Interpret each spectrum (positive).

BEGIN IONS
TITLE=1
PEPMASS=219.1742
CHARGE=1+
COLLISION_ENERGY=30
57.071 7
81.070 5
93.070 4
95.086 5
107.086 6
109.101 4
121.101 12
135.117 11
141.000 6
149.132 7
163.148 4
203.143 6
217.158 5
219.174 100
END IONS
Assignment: C15H23O+; most likely C15H22O as [M+H]+. No structure assigned. RT = 613 s.
Chance of each structure for C15H22O [M+H]+: 3,5-Di-tert-butylbenzaldehyde, CC(C)(C)c1cc(C=O)cc(C(C)(C)C)c1 0.16 | none of these 0.84

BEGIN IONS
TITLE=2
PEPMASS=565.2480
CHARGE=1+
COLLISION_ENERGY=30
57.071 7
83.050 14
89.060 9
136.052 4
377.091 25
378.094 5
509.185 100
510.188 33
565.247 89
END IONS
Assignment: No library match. No formula scored well. Small ions: 89.060 C4H9O2+, 83.050 C5H7O+. RT = 615 s

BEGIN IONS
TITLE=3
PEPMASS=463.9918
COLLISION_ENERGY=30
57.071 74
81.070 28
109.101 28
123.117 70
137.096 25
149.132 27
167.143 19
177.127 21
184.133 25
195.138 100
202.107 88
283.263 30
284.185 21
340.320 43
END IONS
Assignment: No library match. No formula scored well. Small ions: 149.132 C11H17+, 109.101 C8H13+, 81.070 C6H9+. The spectrum may be mixed. RT = 615 s

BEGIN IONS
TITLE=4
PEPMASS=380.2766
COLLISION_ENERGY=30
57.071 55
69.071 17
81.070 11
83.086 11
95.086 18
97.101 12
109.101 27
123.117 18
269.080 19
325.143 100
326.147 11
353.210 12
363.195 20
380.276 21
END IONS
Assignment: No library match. No formula scored well. Small ions: 109.101 C8H13+, 97.101 C7H13+, 95.086 C7H11+, 81.070 C6H9+, 69.071 C5H9+. RT = 617 s

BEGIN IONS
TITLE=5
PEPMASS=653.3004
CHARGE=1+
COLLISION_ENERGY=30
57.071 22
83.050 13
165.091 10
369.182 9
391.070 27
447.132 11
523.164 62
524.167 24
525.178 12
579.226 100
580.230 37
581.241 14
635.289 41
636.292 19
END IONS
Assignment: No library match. No formula scored well. Small ions: 83.050 C5H7O+. RT = 619 s

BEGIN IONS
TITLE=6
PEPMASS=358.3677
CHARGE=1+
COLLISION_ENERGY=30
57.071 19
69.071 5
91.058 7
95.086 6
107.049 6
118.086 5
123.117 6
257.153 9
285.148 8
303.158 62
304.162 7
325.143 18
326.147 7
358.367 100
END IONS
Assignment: Best ion formula, uncertain: C22H48NO2+. This spectrum alone may not be enough to confirm it. RT = 621 s

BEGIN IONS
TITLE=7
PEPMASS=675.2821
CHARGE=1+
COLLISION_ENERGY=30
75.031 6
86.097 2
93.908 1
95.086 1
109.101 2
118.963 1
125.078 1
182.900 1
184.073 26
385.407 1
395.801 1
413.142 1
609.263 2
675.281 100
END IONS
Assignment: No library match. No formula scored well. Small ions: 109.101 C8H13+, 95.086 C7H11+, 86.097 C5H12N+. RT = 622 s

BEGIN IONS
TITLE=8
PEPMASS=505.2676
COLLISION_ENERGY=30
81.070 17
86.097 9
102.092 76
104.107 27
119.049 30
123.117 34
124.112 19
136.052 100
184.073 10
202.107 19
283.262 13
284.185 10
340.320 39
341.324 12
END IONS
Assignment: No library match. No formula scored well. Small ions: 124.112 C8H14N+, 104.107 C5H14NO+, 102.092 C5H12NO+, 86.097 C5H12N+, 81.070 C6H9+. Often a marker: 104.107 (choline); isomers are possible. RT = 622 s

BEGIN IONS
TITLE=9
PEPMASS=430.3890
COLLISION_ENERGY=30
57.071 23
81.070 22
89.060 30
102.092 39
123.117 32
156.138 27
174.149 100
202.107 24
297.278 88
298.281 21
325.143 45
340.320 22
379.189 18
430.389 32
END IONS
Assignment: C25H52NO4+; most likely C25H51NO4 as [M+H]+. No structure assigned. Likely class: Fatty Acyls. A better scan would help confirm this. The spectrum may be mixed. RT = 624 s.
Chance of each structure for C25H51NO4 [M+H]+: CCCCCCCCCCCCCCCC(=O)OC(C)CN(CC(C)O)CC(C)O (in silico) 0.17 | none of these 0.83

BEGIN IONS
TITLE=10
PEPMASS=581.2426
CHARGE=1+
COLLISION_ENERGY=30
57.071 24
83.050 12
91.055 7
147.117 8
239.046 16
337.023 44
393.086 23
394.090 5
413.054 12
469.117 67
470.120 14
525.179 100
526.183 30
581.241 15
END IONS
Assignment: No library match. No formula scored well. Small ions: 147.117 C11H15+, 91.055 C7H7+, 83.050 C5H7O+. RT = 625 s

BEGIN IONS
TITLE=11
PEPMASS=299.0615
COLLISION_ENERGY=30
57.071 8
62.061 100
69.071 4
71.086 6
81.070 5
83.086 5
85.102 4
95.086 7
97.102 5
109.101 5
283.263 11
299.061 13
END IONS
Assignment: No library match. No formula scored well. Small ions: 95.086 C7H11+, 71.086 C5H11+. The spectrum may be mixed. RT = 626 s

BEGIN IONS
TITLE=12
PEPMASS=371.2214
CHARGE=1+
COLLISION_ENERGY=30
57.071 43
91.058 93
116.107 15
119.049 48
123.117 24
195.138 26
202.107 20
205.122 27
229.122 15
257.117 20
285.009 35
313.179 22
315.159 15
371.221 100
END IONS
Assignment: Best ion formula, uncertain: C23H31O4+. RT = 627 s

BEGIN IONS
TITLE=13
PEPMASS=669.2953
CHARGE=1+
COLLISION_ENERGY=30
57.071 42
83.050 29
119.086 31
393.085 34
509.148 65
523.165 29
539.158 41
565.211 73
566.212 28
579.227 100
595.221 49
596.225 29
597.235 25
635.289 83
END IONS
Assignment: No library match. No formula scored well. Small ions: 119.086 C9H11+, 83.050 C5H7O+. RT = 628 s

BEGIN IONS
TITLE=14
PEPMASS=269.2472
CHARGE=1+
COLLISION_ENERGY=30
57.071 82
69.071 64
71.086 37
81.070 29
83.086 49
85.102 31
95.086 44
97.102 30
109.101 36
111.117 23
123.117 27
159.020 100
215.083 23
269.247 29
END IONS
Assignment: Ion formula C17H33O2+; adduct and structure open. Likely class: Fatty Acyls. RT = 628 s.
Chance of each structure for C17H34O3 [M+H-H2O]+: methyl 7-hydroxyhexadecanoate, CCCCCCCCCC(O)CCCCCC(=O)OC 0.07 | methyl 10-hydroxyhexadecanoate, CCCCCCC(O)CCCCCCCCC(=O)OC 0.07 | methyl 8-hydroxyhexadecanoate, CCCCCCCCC(O)CCCCCCC(=O)OC 0.06 | methyl 6-hydroxyhexadecanoate, CCCCCCCCCCC(O)CCCCC(=O)OC 0.05 | methyl 9-hydroxyhexadecanoate, CCCCCCCC(O)CCCCCCCC(=O)OC 0.03 | none of these 0.72

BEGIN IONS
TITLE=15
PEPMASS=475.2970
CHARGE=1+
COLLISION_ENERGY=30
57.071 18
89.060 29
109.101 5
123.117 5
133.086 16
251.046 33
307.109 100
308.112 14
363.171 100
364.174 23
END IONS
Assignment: C28H44O4P+; most likely C28H43O4P as [M+H]+. No structure assigned. RT = 628 s

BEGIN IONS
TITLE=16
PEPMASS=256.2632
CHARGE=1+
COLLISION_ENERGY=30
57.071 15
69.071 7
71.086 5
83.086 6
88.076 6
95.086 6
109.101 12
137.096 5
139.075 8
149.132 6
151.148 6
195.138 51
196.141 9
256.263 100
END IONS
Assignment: Ion formula C16H34NO+; adduct and structure open. A better scan would help confirm this. RT = 628 s

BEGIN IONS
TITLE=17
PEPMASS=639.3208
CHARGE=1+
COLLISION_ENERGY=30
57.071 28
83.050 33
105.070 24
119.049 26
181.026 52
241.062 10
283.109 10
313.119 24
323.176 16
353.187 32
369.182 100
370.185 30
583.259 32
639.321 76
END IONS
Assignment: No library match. No formula scored well. Losses from the precursor: C4H8 to 583.259. Small ions: 105.070 C8H9+, 83.050 C5H7O+. RT = 629 s

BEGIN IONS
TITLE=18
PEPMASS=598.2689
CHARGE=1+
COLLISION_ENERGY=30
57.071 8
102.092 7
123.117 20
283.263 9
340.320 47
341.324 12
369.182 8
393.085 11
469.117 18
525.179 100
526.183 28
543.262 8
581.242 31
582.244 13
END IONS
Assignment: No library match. No formula scored well. Losses from the precursor: NH3 to 581.242. Small ions: 102.092 C5H12NO+. RT = 629 s

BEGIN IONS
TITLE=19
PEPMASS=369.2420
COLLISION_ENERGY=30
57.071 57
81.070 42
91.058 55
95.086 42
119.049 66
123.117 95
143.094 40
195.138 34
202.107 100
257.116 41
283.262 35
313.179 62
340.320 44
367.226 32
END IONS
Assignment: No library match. No formula scored well. Losses from the precursor: C4H8 to 313.179. Small ions: 95.086 C7H11+, 81.070 C6H9+. The spectrum may be mixed. RT = 630 s

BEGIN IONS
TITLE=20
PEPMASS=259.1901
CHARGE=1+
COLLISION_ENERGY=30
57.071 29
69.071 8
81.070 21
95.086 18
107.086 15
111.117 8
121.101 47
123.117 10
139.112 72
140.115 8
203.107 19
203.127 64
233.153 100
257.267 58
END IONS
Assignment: C14H27O4+; most likely C14H26O4 as [M+H]+. No structure assigned. Likely class: Fatty Acyls. RT = 630 s

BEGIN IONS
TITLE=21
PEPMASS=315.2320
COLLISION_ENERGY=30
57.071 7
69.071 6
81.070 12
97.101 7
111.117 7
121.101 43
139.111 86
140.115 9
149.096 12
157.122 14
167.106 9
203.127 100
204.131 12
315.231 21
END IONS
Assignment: Best ion formula, uncertain: C21H31O2+. This spectrum alone may not be enough to confirm it. The spectrum may be mixed. RT = 630 s

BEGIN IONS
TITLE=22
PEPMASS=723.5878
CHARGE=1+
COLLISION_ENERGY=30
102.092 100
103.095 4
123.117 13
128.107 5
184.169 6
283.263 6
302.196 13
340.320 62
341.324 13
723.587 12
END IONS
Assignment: Best ion formula, uncertain: C42H79N2O7+. RT = 631 s

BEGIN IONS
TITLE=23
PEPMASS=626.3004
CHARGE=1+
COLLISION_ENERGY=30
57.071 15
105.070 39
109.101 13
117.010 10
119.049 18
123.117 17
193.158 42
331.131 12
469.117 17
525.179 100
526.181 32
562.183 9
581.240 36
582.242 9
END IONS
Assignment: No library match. No formula scored well. Small ions: 109.101 C8H13+, 105.070 C8H9+. RT = 631 s

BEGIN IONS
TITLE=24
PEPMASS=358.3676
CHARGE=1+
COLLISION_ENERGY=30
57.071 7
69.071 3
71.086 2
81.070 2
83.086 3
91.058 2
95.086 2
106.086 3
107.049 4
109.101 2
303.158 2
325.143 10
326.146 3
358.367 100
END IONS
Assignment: Best ion formula, uncertain: C22H48NO2+. This spectrum alone may not be enough to confirm it. RT = 632 s

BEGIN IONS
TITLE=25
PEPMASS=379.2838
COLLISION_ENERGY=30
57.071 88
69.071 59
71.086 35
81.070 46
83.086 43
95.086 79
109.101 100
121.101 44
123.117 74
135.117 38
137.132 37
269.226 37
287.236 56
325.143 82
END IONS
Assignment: C21H40NaO4+; most likely C21H40O4 as [M+Na]+. No structure assigned. RT = 632 s

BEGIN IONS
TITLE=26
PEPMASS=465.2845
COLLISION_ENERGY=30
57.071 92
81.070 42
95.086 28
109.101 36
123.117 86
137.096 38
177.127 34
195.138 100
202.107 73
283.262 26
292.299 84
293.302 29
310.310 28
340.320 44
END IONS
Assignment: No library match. No formula scored well. Small ions: 109.101 C8H13+, 95.086 C7H11+, 81.070 C6H9+. The spectrum may be mixed. RT = 634 s

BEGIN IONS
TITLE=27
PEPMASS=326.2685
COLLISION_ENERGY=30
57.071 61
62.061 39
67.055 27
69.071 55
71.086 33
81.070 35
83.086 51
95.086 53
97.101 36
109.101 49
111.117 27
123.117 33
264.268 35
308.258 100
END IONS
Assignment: C19H36NO3+; most likely C19H35NO3 as [M+H]+. No structure assigned. The spectrum may be mixed. RT = 634 s

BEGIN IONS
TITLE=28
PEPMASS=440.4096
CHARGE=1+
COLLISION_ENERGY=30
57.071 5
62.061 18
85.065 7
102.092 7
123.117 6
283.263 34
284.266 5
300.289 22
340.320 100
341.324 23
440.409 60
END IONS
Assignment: C27H54NO3+; most likely C27H53NO3 as [M+H]+. No structure assigned. RT = 635 s

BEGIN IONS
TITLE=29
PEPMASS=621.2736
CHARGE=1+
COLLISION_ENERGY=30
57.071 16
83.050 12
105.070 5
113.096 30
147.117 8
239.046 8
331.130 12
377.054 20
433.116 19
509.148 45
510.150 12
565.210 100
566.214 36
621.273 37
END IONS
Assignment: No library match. No formula scored well. Small ions: 147.117 C11H15+, 113.096 C7H13O+, 105.070 C8H9+, 83.050 C5H7O+. RT = 635 s

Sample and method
Organism or sample type: Cricetulus griseus
Mass spectrometer: Thermo Q Exactive Orbitrap
Study design: Lipidomics of Golgi membrane from Chinese hamster ovary cells to detect short acyl chain phosphatidylcholines. The finding suggests how short phosphatidic acid and diacylglycerol could be generated for COPI vesicle fission. Only one run is present, so there is no comparison.
Extract: acidified chloroform/methanol (1:2)
Material: Golgi membrane from CHO cells
Sample metadata: chromatography: Reversed phase; ACQUITY BEH C8 column (2.1 × 100 mm, 1.7 µm); Golgi membrane sample
Title: Analysis of short chain phosphatidylcholine (PC) on the Golgi membrane
